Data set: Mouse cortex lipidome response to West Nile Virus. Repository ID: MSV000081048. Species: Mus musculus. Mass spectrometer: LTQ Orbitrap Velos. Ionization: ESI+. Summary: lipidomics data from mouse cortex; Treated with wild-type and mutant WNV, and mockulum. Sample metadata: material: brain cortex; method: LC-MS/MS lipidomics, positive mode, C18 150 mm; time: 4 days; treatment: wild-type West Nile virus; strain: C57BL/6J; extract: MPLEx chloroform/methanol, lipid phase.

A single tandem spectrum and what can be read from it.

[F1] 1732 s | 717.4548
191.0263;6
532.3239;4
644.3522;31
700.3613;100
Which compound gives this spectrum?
Tentative composition C42H61N4O6+. This scan alone may not settle the call. Some main peaks are unassigned, so the spectrum may be mixed.
